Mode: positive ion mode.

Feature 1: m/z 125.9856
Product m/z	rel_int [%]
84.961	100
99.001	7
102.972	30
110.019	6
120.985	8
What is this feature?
Reads as calcium adduct ion (CaC3H4NO2+). Retention 85 s.

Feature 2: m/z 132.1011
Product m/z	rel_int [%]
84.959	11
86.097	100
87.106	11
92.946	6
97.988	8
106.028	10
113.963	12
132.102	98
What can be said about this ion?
Likely formula C6H13NO2 ([M+H]+, ion C6H14NO2+). Likely class: Carboxylic acids and derivatives. A better scan would help confirm this. Retention 84 s.
Assigned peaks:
  86.097: C5H12N+ (loss of CH2O2)
  132.102: C6H14NO2+ (precursor)
Possible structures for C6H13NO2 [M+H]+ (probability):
  Leucine, CC(C)CC(N)C(=O)O (0.44)
  Isoleucine, CCC(C)C(N)C(=O)O (0.06)
  none of these (0.50)

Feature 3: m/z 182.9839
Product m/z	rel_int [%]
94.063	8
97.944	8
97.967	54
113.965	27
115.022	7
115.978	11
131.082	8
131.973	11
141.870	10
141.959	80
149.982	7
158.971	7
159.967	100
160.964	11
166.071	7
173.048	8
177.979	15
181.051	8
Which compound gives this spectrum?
Likely inorganic or metal-containing ion. Retention 86 s.

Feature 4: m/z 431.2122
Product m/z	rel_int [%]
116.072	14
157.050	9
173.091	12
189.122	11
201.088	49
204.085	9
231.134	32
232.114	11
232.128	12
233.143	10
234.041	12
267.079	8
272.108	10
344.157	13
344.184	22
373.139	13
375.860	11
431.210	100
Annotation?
Likely formula C18H30N4O8 ([M+H]+, ion C18H31N4O8+). A better scan would help confirm this. Retention 90 s.
Assigned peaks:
  173.091: C7H13N2O3+
  189.122: C8H17N2O3+
  204.085: C8H14NO5+
  231.134: C10H19N2O4+
  232.128: C9H18N3O4+
  267.079: C8H15N2O8+
  272.108: C7H18N3O8+
  431.210: C18H31N4O8+ (precursor)
Possible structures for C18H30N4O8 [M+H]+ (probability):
  CC(C)C(NC(=O)C1CC(O)CN1C(=O)C1CC(O)CN1C(=O)C(N)CO)C(=O)O (in silico) (0.16)
  none of these (0.84)

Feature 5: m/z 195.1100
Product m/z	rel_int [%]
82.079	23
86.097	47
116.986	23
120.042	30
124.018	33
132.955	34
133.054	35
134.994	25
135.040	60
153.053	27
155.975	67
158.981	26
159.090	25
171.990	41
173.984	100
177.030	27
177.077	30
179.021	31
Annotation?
Precursor loses 2 H2O to 159.090. Small ions: 86.097 C5H12N+. Commonly read as 86.097 (leucine or isoleucine immonium), though other structures fit. Retention 92 s.

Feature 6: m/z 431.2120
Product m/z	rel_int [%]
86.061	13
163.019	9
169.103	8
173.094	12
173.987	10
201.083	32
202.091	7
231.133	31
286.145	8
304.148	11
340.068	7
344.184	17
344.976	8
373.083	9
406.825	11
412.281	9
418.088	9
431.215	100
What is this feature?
Likely formula C18H30N4O8 ([M+H]+, ion C18H31N4O8+). A better scan would help confirm this. Retention 89 s.
Assigned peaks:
  86.061: C4H8NO+
  173.094: C12H13O+
  231.133: C10H19N2O4+
  286.145: C17H20NO3+
  304.148: C12H22N3O6+
  431.215: C18H31N4O8+ (precursor)
Possible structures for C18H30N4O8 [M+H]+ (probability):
  CC(C)C(NC(=O)C1CC(O)CN1C(=O)C1CC(O)CN1C(=O)C(N)CO)C(=O)O (in silico) (0.16)
  none of these (0.84)

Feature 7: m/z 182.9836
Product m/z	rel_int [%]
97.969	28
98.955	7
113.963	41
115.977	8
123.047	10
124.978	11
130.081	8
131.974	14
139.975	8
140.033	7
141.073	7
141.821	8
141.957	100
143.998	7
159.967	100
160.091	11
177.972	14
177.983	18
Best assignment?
Likely inorganic or metal-containing ion. Retention 87 s.

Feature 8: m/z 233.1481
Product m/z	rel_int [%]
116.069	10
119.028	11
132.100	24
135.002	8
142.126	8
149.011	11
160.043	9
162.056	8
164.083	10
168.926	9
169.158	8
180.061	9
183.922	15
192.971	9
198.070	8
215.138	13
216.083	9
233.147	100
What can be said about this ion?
Tentative composition C10H21N2O4+. Retention 82 s.

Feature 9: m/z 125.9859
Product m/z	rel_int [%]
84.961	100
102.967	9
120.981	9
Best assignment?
Reads as calcium adduct ion (CaC3H4NO2+). Retention 87 s.

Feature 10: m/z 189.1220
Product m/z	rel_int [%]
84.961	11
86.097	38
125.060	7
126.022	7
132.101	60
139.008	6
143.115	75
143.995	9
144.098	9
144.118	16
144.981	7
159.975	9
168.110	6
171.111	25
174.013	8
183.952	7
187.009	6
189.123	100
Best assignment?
Ion formula C8H17N2O3+; adduct and structure open. A better scan would help confirm this. Retention 87 s.

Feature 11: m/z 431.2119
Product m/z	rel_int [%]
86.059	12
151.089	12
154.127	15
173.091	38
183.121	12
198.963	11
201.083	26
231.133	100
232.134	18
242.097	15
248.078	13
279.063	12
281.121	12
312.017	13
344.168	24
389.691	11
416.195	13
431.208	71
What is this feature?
Likely formula C18H30N4O8 ([M+H]+, ion C18H31N4O8+). A better scan would help confirm this. Retention 92 s.
Assigned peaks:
  86.059: C4H8NO+
  173.091: C7H13N2O3+
  231.133: C10H19N2O4+
  242.097: C6H16N3O7+
  344.168: C16H26NO7+ (loss of C2H5N3O)
  431.208: C18H31N4O8+ (precursor)
Possible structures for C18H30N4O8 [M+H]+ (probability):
  CC(C)C(NC(=O)C1CC(O)CN1C(=O)C1CC(O)CN1C(=O)C(N)CO)C(=O)O (in silico) (0.16)
  none of these (0.84)

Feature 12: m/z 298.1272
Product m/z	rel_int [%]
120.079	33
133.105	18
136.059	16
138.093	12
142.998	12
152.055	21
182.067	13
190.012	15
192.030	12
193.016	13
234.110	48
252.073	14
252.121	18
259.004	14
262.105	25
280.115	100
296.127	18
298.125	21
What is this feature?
Tentative composition C14H20NO6+. Retention 84 s.
Assigned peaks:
  120.079: C8H10N+
  136.059: C4H10NO4+
  142.998: C5H3O5+
  152.055: C4H10NO5+
  182.067: C5H12NO6+
  234.110: C13H16NO3+ (loss of CH2O2 + H2O)
  252.121: C13H18NO4+ (loss of CH2O2)
  262.105: C14H16NO4+ (loss of 2 H2O)
  280.115: C14H18NO5+ (loss of H2O)
  298.125: C14H20NO6+ (precursor)

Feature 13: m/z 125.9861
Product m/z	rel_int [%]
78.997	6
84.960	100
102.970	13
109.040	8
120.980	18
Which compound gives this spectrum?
Likely inorganic or metal-containing ion. Retention 82 s.

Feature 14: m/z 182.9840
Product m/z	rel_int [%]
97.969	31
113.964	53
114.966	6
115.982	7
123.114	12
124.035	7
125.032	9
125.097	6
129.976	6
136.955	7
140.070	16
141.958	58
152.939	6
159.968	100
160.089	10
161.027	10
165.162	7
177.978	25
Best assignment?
Likely inorganic or metal-containing ion. Retention 85 s.

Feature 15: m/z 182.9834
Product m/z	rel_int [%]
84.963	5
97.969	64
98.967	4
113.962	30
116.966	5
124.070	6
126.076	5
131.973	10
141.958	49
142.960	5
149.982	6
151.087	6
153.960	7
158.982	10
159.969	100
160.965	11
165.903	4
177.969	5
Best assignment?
Likely inorganic or metal-containing ion. Retention 84 s.

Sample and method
Species: Mus musculus
Instrument: maXis
Preparation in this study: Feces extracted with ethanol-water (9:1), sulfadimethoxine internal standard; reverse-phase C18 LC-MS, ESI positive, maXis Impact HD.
Health: no IgA
Method: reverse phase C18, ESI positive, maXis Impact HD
Treatment: normal chow diet
Extract: ethanol-water (9:1)
Strain: C57Bl/6
Antibiotics: none
Material: feces
Time: 2 months
Genotype: Iga knockout
Study: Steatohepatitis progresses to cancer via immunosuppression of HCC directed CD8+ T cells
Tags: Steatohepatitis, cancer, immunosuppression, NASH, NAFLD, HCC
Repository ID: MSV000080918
